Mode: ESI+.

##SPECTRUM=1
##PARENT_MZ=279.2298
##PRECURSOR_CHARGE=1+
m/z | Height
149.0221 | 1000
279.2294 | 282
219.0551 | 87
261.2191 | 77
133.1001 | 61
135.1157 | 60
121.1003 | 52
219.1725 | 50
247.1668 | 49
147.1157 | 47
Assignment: Ion C18H31O2+, likely [M+H]+ of C18H30O2; structure open. Some main peaks are unassigned, so the spectrum may be mixed. Observed at 9.1 min.

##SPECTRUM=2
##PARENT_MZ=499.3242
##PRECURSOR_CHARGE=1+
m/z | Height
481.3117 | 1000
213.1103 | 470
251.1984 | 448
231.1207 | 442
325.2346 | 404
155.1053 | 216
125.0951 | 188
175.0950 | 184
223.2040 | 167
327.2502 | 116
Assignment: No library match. Formula candidates: C27H47O8+ (97% of fragment height). If C27H47O8+: assigned ions: 481.3117 C27H45O7+, 327.2502 C19H35O4+, 325.2346 C19H33O4+, 251.1984 C16H27O2+, 231.1207 C11H19O5+, 223.2040 C15H27O+, 213.1103 C11H17O4+, 175.0950 C8H15O4+, 155.1053 C9H15O2+, 125.0951 C8H13O+. Observed at 8.6 min.

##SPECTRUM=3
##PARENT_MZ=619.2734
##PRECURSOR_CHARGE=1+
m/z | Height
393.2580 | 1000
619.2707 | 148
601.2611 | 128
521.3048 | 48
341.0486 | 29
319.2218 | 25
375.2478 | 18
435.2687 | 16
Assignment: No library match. Formula candidates: C27H48NaO12S+ (100% of fragment height). Losses from the precursor: H2O to 601.2611. Observed at 9.0 min.

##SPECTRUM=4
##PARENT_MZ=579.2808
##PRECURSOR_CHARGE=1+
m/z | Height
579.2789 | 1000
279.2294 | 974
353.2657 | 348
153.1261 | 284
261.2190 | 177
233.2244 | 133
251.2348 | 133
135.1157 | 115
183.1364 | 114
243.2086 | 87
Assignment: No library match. Formula candidates: C27H49O9P2+ (96% of fragment height); C28H43N4O7S+ (100% of fragment height). If right, neutral C27H48O9P2, [M+H]+. If C27H49O9P2+: peaks explained: 353.2657 C21H37O4+, 279.2294 C18H31O2+, 261.2190 C18H29O+, 251.2348 C17H31O+, 243.2086 C18H27+, 233.2244 C17H29+, 183.1364 C11H19O2+, 153.1261 C10H17O+, 135.1157 C10H15+. Observed at 9.0 min.

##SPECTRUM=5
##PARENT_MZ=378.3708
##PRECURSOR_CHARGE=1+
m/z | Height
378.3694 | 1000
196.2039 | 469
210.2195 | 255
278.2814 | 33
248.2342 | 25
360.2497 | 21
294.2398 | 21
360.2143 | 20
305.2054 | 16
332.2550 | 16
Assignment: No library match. Formula candidates: C25H48NO+ (47% of fragment height). If right, neutral C25H47NO, [M+H]+. If C25H48NO+: fragment formulas: 278.2814 C19H36N+, 248.2342 C17H30N+, 210.2195 C14H28N+, 196.2039 C13H26N+. Observed at 9.0 min.

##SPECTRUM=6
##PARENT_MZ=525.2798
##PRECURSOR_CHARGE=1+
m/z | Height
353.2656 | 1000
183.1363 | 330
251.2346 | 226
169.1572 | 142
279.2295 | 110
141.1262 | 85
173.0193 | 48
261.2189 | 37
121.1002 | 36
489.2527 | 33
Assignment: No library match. Formula candidates: C24H46O10P+ (91% of fragment height); C29H42NaO7+ (91% of fragment height). If right, neutral C24H45O10P, [M+H]+. If C24H46O10P+: fragments: 353.2656 C21H37O4+, 279.2295 C18H31O2+, 251.2346 C17H31O+, 183.1363 C11H19O2+, 173.0193 C3H10O6P+, 169.1572 C11H21O+, 141.1262 C9H17O+. Observed at 9.1 min.

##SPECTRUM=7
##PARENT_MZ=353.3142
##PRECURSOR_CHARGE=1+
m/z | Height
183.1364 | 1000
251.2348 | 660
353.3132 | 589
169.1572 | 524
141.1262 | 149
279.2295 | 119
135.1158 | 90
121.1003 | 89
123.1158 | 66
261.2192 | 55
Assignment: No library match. Formula: undetermined. Low-mass fragments fit 169.1572 C11H21O+, 141.1262 C9H17O+, 135.1158 C10H15+, 123.1158 C9H15+, 121.1003 C9H13+. Observed at 8.9 min.

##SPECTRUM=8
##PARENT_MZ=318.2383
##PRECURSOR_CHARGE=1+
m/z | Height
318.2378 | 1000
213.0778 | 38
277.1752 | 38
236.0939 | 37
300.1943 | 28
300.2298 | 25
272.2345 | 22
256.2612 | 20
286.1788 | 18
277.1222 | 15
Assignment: Ion formula C18H33NNaO2+; adduct and structure open. Another ion of the same compound would help confirm this. Observed at 9.5 min.

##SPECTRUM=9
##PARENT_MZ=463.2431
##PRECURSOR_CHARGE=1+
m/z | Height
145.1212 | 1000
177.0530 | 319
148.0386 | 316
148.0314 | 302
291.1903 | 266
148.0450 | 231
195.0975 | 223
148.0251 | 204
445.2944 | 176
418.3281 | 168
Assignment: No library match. Formula: undetermined. Low-mass fragments fit 145.1212 C8H17O2+. Observed at 9.5 min.

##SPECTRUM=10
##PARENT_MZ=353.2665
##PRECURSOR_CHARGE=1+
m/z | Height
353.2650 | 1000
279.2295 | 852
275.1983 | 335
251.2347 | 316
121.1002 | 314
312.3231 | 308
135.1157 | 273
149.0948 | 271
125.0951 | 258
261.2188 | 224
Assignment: Ion C21H37O4+, likely [M+H]+ of C21H36O4; structure open. Confidence 0.83. Observed at 9.5 min.
Peak assignments: m/z 353.2650 C21H37O4+ precursor; m/z 279.2295 C18H31O2+ (C3H6O2 lost); m/z 275.1983 C18H27O2+ (C3H10O2 lost); m/z 261.2188 C18H29O+ (C3H8O3 lost); m/z 251.2347 C17H31O+ (C4H6O3 lost); m/z 149.0948 C10H13O+; m/z 135.1157 C10H15+; m/z 125.0951 C8H13O+; m/z 121.1002 C9H13+

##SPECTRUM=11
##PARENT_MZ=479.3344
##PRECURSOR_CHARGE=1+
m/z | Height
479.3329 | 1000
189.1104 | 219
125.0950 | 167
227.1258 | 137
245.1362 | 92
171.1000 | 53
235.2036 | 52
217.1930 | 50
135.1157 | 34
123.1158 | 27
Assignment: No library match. Formula candidates: C28H47O6+ (100% of fragment height). If C28H47O6+: assigned ions: 245.1362 C12H21O5+, 235.2036 C16H27O+, 227.1258 C12H19O4+, 217.1930 C16H25+, 189.1104 C9H17O4+, 171.1000 C9H15O3+, 135.1157 C10H15+, 125.0950 C8H13O+, 123.1158 C9H15+. Observed at 8.6 min.

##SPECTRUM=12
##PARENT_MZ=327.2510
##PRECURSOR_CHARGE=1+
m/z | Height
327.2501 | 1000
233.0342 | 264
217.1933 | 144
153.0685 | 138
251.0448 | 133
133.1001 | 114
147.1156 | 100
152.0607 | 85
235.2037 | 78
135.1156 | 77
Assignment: Ion formula C19H35O4+; adduct and structure open. Another ion of the same compound would help confirm this. Confidence 0.93. Observed at 9.3 min.
Peak assignments: m/z 327.2501 C19H35O4+ precursor; m/z 235.2037 C16H27O+ (C3H8O3 lost); m/z 217.1933 C16H25+ (C3H10O4 lost); m/z 147.1156 C11H15+ (C8H20O4 lost); m/z 135.1156 C10H15+ (C9H20O4 lost); m/z 133.1001 C10H13+ (C9H22O4 lost)

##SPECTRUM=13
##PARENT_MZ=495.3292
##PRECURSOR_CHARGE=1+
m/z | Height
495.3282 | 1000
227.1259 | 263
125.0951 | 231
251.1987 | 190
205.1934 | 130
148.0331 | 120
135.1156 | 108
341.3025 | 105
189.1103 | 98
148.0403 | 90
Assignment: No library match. Formula candidates: C28H47O7+ (70% of fragment height). If C28H47O7+: peaks explained: 341.3025 C21H41O3+, 251.1987 C16H27O2+, 227.1259 C12H19O4+, 205.1934 C15H25+, 189.1103 C9H17O4+, 135.1156 C10H15+, 125.0951 C8H13O+. Observed at 8.9 min.

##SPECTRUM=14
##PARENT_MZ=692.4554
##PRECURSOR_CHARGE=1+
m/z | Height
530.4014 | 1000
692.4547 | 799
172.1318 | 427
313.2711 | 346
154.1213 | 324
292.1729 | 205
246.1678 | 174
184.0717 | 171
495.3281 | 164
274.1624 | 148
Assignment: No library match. Formula: undetermined. Losses from the precursor: C6H10O5 to 530.4014. Low-mass fragments fit 172.1318 C9H18NO2+, 154.1213 C9H16NO+. Observed at 9.2 min.

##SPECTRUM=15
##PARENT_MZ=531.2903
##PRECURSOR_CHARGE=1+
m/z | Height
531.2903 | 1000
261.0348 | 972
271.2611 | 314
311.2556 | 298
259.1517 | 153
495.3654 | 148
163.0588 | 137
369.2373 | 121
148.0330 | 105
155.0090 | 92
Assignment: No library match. Formula: undetermined. Losses from the precursor: C6H10O5 to 369.2373. Low-mass fragments fit 163.0588 C6H11O5+. Observed at 9.5 min.

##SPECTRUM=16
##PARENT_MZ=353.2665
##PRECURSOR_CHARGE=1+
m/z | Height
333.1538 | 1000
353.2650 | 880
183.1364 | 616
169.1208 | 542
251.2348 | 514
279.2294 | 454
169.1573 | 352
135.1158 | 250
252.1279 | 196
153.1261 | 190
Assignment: Ion formula C21H37O4+; adduct and structure open. A better scan would help confirm this. Confidence 0.94. Observed at 8.8 min.
Peak assignments: m/z 353.2650 C21H37O4+ precursor; m/z 279.2294 C18H31O2+ (C3H6O2 lost); m/z 251.2348 C17H31O+ (C4H6O3 lost); m/z 183.1364 C11H19O2+ (C10H18O2 lost); m/z 169.1573 C11H21O+ (C10H16O3 lost); m/z 169.1208 C10H17O2+ (C11H20O2 lost); m/z 153.1261 C10H17O+; m/z 135.1158 C10H15+

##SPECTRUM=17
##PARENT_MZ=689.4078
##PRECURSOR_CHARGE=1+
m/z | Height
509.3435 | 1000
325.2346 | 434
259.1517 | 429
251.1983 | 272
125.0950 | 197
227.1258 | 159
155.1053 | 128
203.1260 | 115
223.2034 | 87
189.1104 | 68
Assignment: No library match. Formula candidates: C36H57N4O9+ (100% of fragment height); C35H61O13+ (97% of fragment height). Losses from the precursor: C6H12O6 to 509.3435. Low-mass fragments fit 155.1053 C9H15O2+, 125.0950 C8H13O+. Observed at 9.5 min.

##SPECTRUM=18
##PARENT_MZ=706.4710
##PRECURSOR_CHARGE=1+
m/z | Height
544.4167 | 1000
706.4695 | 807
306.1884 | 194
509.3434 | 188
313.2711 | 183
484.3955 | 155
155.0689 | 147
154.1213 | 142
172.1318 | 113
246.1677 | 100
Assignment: Ion C36H68NO12+, likely [M+H]+ of C36H67NO12; structure open. Confidence 0.83. Observed at 9.0 min.
Peak assignments: m/z 706.4695 C36H68NO12+ precursor; m/z 544.4167 C30H58NO7+ (C6H10O5 lost); m/z 484.3955 C28H54NO5+; m/z 313.2711 C19H37O3+; m/z 306.1884 C14H28NO6+; m/z 246.1677 C12H24NO4+; m/z 172.1318 C9H18NO2+; m/z 155.0689 C8H11O3+; m/z 154.1213 C9H16NO+

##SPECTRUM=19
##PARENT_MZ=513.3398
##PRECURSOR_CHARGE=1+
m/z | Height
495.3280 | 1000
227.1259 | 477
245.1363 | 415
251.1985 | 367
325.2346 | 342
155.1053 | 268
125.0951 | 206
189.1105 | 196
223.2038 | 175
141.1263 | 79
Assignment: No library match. Formula candidates: C28H49O8+ (100% of fragment height). If right, neutral C28H48O8, [M+H]+. If C28H49O8+: fragment formulas: 495.3280 C28H47O7+, 325.2346 C19H33O4+, 251.1985 C16H27O2+, 245.1363 C12H21O5+, 227.1259 C12H19O4+, 223.2038 C15H27O+, 189.1105 C9H17O4+, 155.1053 C9H15O2+, 141.1263 C9H17O+, 125.0951 C8H13O+. Losses from the precursor: H2O to 495.3280. Observed at 8.8 min.

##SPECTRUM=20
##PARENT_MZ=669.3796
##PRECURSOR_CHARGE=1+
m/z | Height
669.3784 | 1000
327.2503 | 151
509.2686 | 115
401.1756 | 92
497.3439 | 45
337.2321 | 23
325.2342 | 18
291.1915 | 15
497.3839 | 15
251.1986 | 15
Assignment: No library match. Formula: undetermined. Observed at 8.8 min.

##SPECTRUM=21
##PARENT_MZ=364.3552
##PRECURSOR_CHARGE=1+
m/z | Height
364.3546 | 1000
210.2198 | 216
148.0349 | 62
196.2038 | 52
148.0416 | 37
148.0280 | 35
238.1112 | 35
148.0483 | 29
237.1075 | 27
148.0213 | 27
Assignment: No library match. Formula candidates: C24H46NO+ (27% of fragment height). Observed at 9.1 min.

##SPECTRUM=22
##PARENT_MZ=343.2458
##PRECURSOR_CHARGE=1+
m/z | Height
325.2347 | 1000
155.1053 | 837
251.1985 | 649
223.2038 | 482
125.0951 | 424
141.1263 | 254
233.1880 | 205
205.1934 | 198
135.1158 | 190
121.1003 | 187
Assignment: Tentatively the lipid MG 16:2;O (C19H34O5, [M+H]+). Confidence 0.53. Observed at 8.9 min.
Peak assignments: m/z 325.2347 C19H33O4+ (H2O lost); m/z 251.1985 C16H27O2+ (C3H8O3 lost); m/z 233.1880 C16H25O+ (C3H10O4 lost); m/z 223.2038 C15H27O+ (C4H8O4 lost); m/z 205.1934 C15H25+ (C4H10O5 lost); m/z 155.1053 C9H15O2+ (C10H20O3 lost); m/z 141.1263 C9H17O+; m/z 135.1158 C10H15+; m/z 125.0951 C8H13O+; m/z 121.1003 C9H13+

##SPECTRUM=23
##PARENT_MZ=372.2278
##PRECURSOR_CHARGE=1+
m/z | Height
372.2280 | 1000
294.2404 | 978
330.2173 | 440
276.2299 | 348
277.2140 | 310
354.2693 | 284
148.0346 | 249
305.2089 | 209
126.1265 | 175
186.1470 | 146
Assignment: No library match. Formula: undetermined. Losses from the precursor: C2H2O to 330.2173. Low-mass fragments fit 126.1265 C8H16N+. Observed at 9.0 min.

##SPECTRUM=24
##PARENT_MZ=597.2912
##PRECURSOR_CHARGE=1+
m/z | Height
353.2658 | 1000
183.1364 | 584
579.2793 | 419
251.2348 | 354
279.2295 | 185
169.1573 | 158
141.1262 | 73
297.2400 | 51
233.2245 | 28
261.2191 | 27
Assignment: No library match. Formula candidates: C36H41N2O6+ (98% of fragment height). Losses from the precursor: H2O to 579.2793. Low-mass fragments fit 169.1573 C11H21O+, 141.1262 C9H17O+. Observed at 9.0 min.

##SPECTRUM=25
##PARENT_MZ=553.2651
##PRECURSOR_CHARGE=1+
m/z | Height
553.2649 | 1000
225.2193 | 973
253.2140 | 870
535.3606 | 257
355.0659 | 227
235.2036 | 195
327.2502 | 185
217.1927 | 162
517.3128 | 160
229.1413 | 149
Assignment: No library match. Formula: undetermined. Observed at 9.3 min.

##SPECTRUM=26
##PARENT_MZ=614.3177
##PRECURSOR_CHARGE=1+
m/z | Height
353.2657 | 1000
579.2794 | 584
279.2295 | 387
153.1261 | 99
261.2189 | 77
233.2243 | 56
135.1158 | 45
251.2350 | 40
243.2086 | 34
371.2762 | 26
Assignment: Tentative composition C27H52NO12S+. Confidence 0.53. Observed at 9.1 min.
Peak assignments: m/z 579.2794 C27H47O11S+ (H2O + NH3 lost); m/z 353.2657 C21H37O4+; m/z 279.2295 C18H31O2+; m/z 261.2189 C18H29O+; m/z 251.2350 C17H31O+; m/z 233.2243 C17H29+; m/z 153.1261 C10H17O+; m/z 135.1158 C10H15+

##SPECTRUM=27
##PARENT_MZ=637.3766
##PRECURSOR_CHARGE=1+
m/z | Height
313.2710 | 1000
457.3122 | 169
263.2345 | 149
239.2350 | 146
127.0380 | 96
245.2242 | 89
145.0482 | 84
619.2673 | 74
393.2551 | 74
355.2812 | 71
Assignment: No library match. Formula candidates: C32H53N4O9+ (95% of fragment height). Low-mass fragments fit 145.0482 C6H9O4+, 127.0380 C6H7O3+. Observed at 9.4 min.

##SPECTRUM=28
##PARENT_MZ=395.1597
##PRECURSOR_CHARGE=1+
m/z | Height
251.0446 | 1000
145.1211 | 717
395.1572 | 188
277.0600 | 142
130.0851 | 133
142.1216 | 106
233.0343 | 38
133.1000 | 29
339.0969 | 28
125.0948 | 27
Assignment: Ion C20H28O6P+, likely [M+H]+ of C20H27O6P; structure open. Likely class: Organic phosphoric acids and derivatives. Confidence 0.84. Observed at 9.4 min.
Peak assignments: m/z 395.1572 C20H28O6P+ precursor; m/z 277.0600 C14H14O4P+ (C6H14O2 lost); m/z 251.0446 C12H12O4P+ (C8H16O2 lost); m/z 145.1211 C8H17O2+
Ranked candidates for C20H27O6P [M+H]+: CCCCOCCOCCOP(=O)(Oc1ccccc1)Oc1ccccc1 (in silico) (0.19); none of these (0.81)

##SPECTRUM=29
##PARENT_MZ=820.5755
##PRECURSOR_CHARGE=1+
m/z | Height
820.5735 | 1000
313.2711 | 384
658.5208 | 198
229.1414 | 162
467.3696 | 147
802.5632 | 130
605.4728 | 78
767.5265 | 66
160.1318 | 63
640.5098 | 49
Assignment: Tentatively the lipid Hex2Cer 31:1;O2 (C43H81NO13, [M+H]+). Confidence 0.53. Observed at 9.4 min.
Peak assignments: m/z 820.5735 C43H82NO13+ precursor; m/z 658.5208 C37H72NO8+ (C6H10O5 lost); m/z 640.5098 C37H70NO7+ (C6H12O6 lost); m/z 467.3696 C28H51O5+; m/z 313.2711 C19H37O3+; m/z 229.1414 C12H21O4+; m/z 160.1318 C8H18NO2+

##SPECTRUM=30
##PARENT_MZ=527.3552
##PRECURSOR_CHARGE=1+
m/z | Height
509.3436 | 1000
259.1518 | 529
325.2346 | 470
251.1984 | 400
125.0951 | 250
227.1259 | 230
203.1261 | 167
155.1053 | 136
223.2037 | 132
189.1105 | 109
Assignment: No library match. Formula candidates: C29H51O8+ (100% of fragment height). If right, neutral C29H50O8, [M+H]+. If C29H51O8+: main product ions: 509.3436 C29H49O7+, 325.2346 C19H33O4+, 259.1518 C13H23O5+, 251.1984 C16H27O2+, 227.1259 C12H19O4+, 223.2037 C15H27O+, 203.1261 C10H19O4+, 189.1105 C9H17O4+, 155.1053 C9H15O2+, 125.0951 C8H13O+. Losses from the precursor: H2O to 509.3436. Observed at 9.5 min.

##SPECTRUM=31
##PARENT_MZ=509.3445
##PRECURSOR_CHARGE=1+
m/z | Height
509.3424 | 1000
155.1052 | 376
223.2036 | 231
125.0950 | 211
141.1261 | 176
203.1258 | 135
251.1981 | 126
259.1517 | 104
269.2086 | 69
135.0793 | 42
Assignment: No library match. Formula candidates: C29H49O7+ (98% of fragment height). If right, neutral C29H48O7, [M+H]+. If C29H49O7+: fragments: 269.2086 C16H29O3+, 259.1517 C13H23O5+, 251.1981 C16H27O2+, 223.2036 C15H27O+, 203.1258 C10H19O4+, 155.1052 C9H15O2+, 141.1261 C9H17O+, 135.0793 C9H11O+, 125.0950 C8H13O+. Observed at 9.5 min.

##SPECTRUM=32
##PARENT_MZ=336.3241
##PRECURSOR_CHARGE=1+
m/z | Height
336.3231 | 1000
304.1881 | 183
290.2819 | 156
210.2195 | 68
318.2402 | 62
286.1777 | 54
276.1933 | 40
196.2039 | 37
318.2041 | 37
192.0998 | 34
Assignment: Ion formula C22H42NO+; adduct and structure open. A better scan would help confirm this. Observed at 8.8 min.

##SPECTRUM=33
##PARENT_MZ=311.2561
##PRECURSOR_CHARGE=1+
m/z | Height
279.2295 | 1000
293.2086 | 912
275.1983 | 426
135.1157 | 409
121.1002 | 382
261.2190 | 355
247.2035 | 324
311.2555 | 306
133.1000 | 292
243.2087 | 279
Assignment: Likely the lipid FA 18:2;O methyl ester (C19H34O3, [M+H]+). Confidence 0.76. Observed at 9.2 min.
Peak assignments: m/z 311.2555 C19H35O3+ precursor; m/z 279.2295 C18H31O2+ (CH4O lost); m/z 261.2190 C18H29O+ (CH6O2 lost); m/z 247.2035 C17H27O+ (C2H8O2 lost); m/z 243.2087 C18H27+ (CH8O3 lost); m/z 135.1157 C10H15+ (C9H20O3 lost); m/z 133.1000 C10H13+ (C9H22O3 lost); m/z 121.1002 C9H13+ (C10H22O3 lost)

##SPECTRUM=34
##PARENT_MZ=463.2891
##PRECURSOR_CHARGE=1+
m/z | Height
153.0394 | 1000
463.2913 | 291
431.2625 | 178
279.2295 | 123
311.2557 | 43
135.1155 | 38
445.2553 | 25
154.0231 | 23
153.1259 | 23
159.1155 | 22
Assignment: Tentative composition C24H39N4O5+. Confidence 0.51. Observed at 8.9 min.
Peak assignments: m/z 463.2913 C24H39N4O5+ precursor; m/z 431.2625 C23H35N4O4+ (CH4O lost); m/z 311.2557 C19H35O3+ (C5H4N4O2 lost); m/z 279.2295 C18H31O2+ (C6H8N4O3 lost); m/z 153.0394 C5H5N4O2+

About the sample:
Listed for the study as a whole: Synechococcus, environmental samples
Mass spectrometer: Orbitrap Fusion
Study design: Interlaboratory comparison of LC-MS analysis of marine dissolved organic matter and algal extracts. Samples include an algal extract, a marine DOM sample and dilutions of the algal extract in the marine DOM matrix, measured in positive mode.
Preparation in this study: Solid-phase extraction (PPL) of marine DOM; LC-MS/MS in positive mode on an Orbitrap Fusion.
Sample: material: algal extract; method: positive mode MS2, Orbitrap Fusion
Project: DOM Interlab-LCMS 2021 - lab20
